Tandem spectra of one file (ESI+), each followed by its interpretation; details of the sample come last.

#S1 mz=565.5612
282.281 ... 100 C18H36NO+; 310.309 ... 67 C20H40NO+; 311.311 ... 17; 299.306 ... 14 C18H39N2O+; 309.322 ... 14; 283.281 ... 13; 281.294 ... 13 C18H37N2+; 327.339 ... 8 C20H43N2O+; 300.316 ... 5; 284.298 ... 5 C18H38NO+
[M+H]+ of C36H72N2O2; a weak lead is N-[2-(hexadecanoylamino)ethyl]octadecanamide, CCCCCCCCCCCCCCCCCC(=O)NCCNC(=O)CCCCCCCCCCCCCCC or something close to it. This scan alone may not settle the call. (p = 0.65). RT = 14.0 min.
Candidates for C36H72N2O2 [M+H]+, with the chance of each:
- N-[2-(hexadecanoylamino)ethyl]octadecanamide, CCCCCCCCCCCCCCCCCC(=O)NCCNC(=O)CCCCCCCCCCCCCCC, p=65%
- other, p=35%

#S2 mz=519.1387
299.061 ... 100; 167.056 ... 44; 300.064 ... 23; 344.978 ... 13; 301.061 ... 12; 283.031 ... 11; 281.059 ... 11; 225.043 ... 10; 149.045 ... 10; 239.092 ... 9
Reads as siloxane background ion. (p = 0.95). RT = 10.0 min

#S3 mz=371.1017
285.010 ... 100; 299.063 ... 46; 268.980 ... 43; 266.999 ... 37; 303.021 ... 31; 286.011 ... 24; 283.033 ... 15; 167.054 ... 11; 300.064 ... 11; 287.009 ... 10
Reads as siloxane background ion. (p = 0.95). RT = 11.1 min

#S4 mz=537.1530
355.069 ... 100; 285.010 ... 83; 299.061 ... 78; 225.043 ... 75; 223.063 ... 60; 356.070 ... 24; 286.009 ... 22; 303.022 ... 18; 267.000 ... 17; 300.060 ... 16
Reads as siloxane background ion. (p = 0.95). RT = 10.0 min

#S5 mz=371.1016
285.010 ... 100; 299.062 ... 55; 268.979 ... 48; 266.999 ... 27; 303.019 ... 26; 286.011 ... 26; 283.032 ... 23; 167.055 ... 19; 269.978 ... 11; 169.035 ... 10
Reads as siloxane background ion. (p = 0.95). RT = 10.0 min

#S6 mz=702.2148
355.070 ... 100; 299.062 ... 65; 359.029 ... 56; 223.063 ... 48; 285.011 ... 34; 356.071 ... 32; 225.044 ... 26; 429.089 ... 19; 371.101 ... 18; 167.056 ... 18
Reads as siloxane background ion. (p = 0.95). RT = 12.5 min

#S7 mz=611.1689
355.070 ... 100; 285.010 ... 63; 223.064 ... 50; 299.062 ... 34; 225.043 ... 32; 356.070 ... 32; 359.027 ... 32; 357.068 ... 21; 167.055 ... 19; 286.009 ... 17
Reads as siloxane background ion. (p = 0.95). RT = 11.2 min

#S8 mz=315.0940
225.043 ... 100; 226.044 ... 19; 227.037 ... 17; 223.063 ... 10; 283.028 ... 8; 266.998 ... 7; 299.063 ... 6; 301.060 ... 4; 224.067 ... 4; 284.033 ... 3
Reads as siloxane background ion. (p = 0.95). RT = 12.6 min

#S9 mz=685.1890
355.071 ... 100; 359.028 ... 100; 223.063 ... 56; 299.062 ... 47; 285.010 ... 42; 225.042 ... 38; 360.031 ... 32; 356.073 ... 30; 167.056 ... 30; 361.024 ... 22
Reads as siloxane background ion. (p = 0.95). RT = 12.6 min

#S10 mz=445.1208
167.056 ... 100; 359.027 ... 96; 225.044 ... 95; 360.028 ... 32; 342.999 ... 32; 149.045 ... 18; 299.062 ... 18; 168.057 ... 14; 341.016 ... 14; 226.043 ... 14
Reads as siloxane background ion. (p = 0.95). RT = 12.5 min

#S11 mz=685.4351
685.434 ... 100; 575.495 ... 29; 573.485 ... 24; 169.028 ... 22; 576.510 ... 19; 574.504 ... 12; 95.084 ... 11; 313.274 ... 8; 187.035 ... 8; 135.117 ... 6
The ion is C42H63NaO4P+. Another ion of the same compound would help confirm this. RT = 13.3 min

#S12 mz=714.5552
262.253 ... 100 C18H32N+; 263.256 ... 24; 280.261 ... 13 C18H34NO+; 250.254 ... 13 C17H32N+; 516.474 ... 11 C34H62NO2+ (loss of C6H14O7); 534.484 ... 9 C34H64NO3+ (loss of C6H12O6); 517.479 ... 6; 272.260 ... 5 C16H34NO2+; 281.266 ... 5; 245.228 ... 4 C18H29+
Likely formula C40H75NO9 ([M+H]+, ion C40H76NO9+). Class: Sphingolipids. (p = 0.99). RT = 12.2 min

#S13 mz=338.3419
135.117 ... 100 C10H15+; 107.084 ... 63 C8H11+; 121.101 ... 55 C9H13+; 95.084 ... 54 C7H11+; 100.075 ... 49 C5H10NO+; 338.343 ... 48 C22H44NO+ precursor; 114.090 ... 41 C6H12NO+; 111.079 ... 39 C7H11O+; 149.133 ... 38 C11H17+ (loss of C11H27NO); 111.116 ... 37 C8H15+
Likely formula C22H43NO ([M+H]+, ion C22H44NO+). (p = 0.96). RT = 11.9 min

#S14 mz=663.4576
495.266 ... 100 C30H40O4P+ (loss of C12H24); 551.329 ... 48 C34H48O4P+ (loss of C8H16); 439.203 ... 30 C26H32O4P+; 496.267 ... 24; 607.383 ... 19 C38H56O4P+ (loss of C4H8); 552.330 ... 14; 661.467 ... 9; 608.374 ... 9; 107.084 ... 8 C8H11+; 363.172 ... 7
[M+H]+ of C42H63O4P, probably Tris(2,4-di-tert-butylphenyl)phosphate, CC(C)(C)c1ccc(OP(=O)(Oc2ccc(C(C)(C)C)cc2C(C)(C)C)Oc2ccc(C(C)(C)C)cc2C(C)(C)C)c(C(C)(C)C)c1. (p = 0.80). RT = 13.3 min.
Candidates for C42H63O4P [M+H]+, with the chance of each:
- Tris(2,4-di-tert-butylphenyl)phosphate, CC(C)(C)c1ccc(OP(=O)(Oc2ccc(C(C)(C)C)cc2C(C)(C)C)Oc2ccc(C(C)(C)C)cc2C(C)(C)C)c(C(C)(C)C)c1, p=80%
- other, p=20%

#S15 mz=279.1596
149.023 ... 100 C8H5O3+ (loss of C8H18O); 150.030 ... 14; 121.027 ... 11 C7H5O2+ (loss of C9H18O2); 151.031 ... 4; 167.039 ... 4; 109.105 ... 3
[M+H]+ of C16H22O4; a weak lead is Dibutyl phthalate, CCCCOC(=O)c1ccccc1C(=O)OCCCC or something close to it. (p = 0.52). RT = 6.2 min.
Candidates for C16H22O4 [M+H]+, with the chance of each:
- Dibutyl phthalate, CCCCOC(=O)c1ccccc1C(=O)OCCCC, p=52%
- Diisobutyl phthalate, CC(C)COC(=O)c1ccccc1C(=O)OCC(C)C, p=15%
- MEHP, CCCCC(CC)COC(=O)c1ccccc1C(=O)O, p=3%
- other, p=30%

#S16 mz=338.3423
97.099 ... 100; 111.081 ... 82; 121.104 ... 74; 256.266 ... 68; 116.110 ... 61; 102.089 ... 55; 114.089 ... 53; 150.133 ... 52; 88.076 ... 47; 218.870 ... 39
Tentative composition C22H44NO+. Much of the strong signal is not assigned to this ion. RT = 13.2 min

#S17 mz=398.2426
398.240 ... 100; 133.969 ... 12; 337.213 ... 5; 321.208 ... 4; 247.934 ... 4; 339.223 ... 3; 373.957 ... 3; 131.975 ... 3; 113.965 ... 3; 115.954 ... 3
The ion is C21H33N3NaO3+. Another ion of the same compound would help confirm this. RT = 3.2 min

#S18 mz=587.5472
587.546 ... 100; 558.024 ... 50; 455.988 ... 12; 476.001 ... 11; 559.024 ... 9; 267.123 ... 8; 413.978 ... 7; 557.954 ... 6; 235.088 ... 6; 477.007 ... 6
The ion is C36H72N2NaO2+. Another ion of the same compound would help confirm this. RT = 14.0 min

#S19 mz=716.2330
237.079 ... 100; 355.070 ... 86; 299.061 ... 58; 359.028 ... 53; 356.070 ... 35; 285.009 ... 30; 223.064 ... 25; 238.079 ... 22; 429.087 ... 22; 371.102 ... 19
Reads as siloxane background ion. (p = 0.95). RT = 14.0 min

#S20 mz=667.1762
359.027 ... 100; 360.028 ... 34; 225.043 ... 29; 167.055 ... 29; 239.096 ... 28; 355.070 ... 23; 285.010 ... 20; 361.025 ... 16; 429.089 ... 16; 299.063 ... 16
Reads as siloxane background ion. (p = 0.95). RT = 12.5 min

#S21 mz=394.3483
394.346 ... 100 C28H44N+ precursor; 134.094 ... 15; 323.260 ... 12; 322.255 ... 10 C23H32N+ (loss of C5H12); 315.202 ... 2
The ion is C28H44N+. Class: Benzene and substituted derivatives. (p = 1.00). RT = 13.3 min

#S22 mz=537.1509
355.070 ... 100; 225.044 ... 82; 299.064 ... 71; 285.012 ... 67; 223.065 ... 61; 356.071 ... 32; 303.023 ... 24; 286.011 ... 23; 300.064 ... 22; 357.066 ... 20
Reads as siloxane background ion. (p = 0.95). RT = 9.0 min

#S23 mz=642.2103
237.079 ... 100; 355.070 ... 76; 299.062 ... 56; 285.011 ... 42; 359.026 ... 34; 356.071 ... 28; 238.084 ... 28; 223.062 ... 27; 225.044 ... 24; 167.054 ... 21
Reads as siloxane background ion. (p = 0.95). RT = 13.1 min

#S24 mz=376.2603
376.258 ... 100 C21H34N3O3+ precursor; 302.187 ... 43 C17H24N3O2+ (loss of C4H10O); 292.199 ... 26 C16H26N3O2+ (loss of C5H8O); 209.128 ... 24 C11H17N2O2+ (loss of C10H17NO); 293.186 ... 22 C16H25N2O3+ (loss of C5H9N); 275.174 ... 15 C16H23N2O2+ (loss of C5H11NO); 208.148 ... 12; 218.127 ... 10 C12H16N3O+ (loss of C9H18O2); 303.189 ... 8; 219.114 ... 6 C12H15N2O2+ (loss of C9H19NO)
[M+H]+ of C21H33N3O3; a weak lead is CC(C)(C)C(=O)Nc1cc(NC(=O)C(C)(C)C)cc(NC(=O)C(C)(C)C)c1 or something close to it. Class: Benzene and substituted derivatives. (p = 0.52). RT = 3.2 min.
Candidates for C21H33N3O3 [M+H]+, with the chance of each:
- CC(C)(C)C(=O)Nc1cc(NC(=O)C(C)(C)C)cc(NC(=O)C(C)(C)C)c1, p=41%
- other, p=59%

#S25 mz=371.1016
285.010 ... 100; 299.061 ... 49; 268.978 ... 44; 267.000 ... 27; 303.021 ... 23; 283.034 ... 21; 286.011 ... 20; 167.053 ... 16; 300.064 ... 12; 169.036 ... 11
Reads as siloxane background ion. (p = 0.95). RT = 9.0 min

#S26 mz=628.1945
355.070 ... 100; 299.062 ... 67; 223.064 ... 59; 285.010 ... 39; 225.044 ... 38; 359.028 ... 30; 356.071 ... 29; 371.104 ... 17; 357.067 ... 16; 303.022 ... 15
Reads as siloxane background ion. (p = 0.95). RT = 11.1 min

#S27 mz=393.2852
376.260 ... 100 C21H34N3O3+ (loss of NH3); 302.187 ... 17; 377.262 ... 16; 292.201 ... 15 C16H26N3O2+ (loss of C5H11NO); 293.184 ... 12 C16H25N2O3+ (loss of C5H12N2); 209.130 ... 9; 275.173 ... 5 C16H23N2O2+ (loss of C5H14N2O); 303.188 ... 3; 337.204 ... 3; 294.195 ... 3
[M+NH4]+ of C21H33N3O3; a weak lead is CC(C)(C)C(=O)Nc1cc(NC(=O)C(C)(C)C)cc(NC(=O)C(C)(C)C)c1 or something close to it. Class: Benzene and substituted derivatives. (p = 0.52). RT = 3.3 min.
Candidates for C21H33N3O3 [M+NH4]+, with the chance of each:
- CC(C)(C)C(=O)Nc1cc(NC(=O)C(C)(C)C)cc(NC(=O)C(C)(C)C)c1, p=39%
- N-[3,5-bis(2-methylbutanoylamino)phenyl]-2-methylbutanamide, CCC(C)C(=O)Nc1cc(NC(=O)C(C)CC)cc(NC(=O)C(C)CC)c1, p=5%
- other, p=56%

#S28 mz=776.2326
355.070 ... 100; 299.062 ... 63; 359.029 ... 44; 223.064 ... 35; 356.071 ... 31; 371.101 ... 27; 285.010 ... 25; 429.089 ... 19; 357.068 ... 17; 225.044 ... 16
Reads as siloxane background ion. (p = 0.95). RT = 13.5 min

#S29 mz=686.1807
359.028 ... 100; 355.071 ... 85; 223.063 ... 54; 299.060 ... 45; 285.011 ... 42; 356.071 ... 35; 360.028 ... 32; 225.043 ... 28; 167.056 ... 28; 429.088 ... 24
Reads as siloxane background ion. (p = 0.95). RT = 12.6 min

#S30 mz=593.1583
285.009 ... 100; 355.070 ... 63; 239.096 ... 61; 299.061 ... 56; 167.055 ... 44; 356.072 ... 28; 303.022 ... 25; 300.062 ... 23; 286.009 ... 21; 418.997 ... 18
Reads as siloxane background ion. (p = 0.95). RT = 11.1 min

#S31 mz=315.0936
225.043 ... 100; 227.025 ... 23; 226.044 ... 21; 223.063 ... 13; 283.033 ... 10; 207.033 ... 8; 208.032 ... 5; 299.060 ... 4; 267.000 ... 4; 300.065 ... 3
Reads as siloxane background ion. (p = 0.95). RT = 4.4 min

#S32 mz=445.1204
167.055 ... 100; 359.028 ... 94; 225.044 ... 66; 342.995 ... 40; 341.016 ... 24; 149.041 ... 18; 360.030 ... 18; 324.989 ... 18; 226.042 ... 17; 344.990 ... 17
Reads as siloxane background ion. (p = 0.95). RT = 11.2 min

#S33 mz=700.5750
264.269 ... 100 C18H34N+; 252.268 ... 20 C17H34N+; 265.278 ... 20; 282.277 ... 16 C18H36NO+; 266.274 ... 11; 575.502 ... 8 C37H67O4+ (loss of C3H11NO4); 520.509 ... 8 C34H66NO2+ (loss of C6H12O6); 223.061 ... 7 C11H11O5+; 576.507 ... 7; 239.240 ... 6
Likely formula C40H77NO8 ([M+H]+, ion C40H78NO8+). (p = 0.95). RT = 13.2 min

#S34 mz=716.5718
264.268 ... 100 C18H34N+; 252.269 ... 18 C17H34N+; 518.489 ... 13 C34H64NO2+ (loss of C6H14O7); 536.503 ... 9 C34H66NO3+ (loss of C6H12O6); 520.515 ... 9; 209.080 ... 7 C11H13O4+; 698.553 ... 7 C40H76NO8+ (loss of H2O); 381.292 ... 7; 253.274 ... 6; 282.273 ... 6
Tentatively the lipid HexCer 34:1;O3 (C40H77NO9, [M+H]+). This scan alone may not settle the call. (p = 0.55). RT = 12.8 min

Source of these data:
Mass spectrometer: maXis
Sample metadata: run type: blank
Data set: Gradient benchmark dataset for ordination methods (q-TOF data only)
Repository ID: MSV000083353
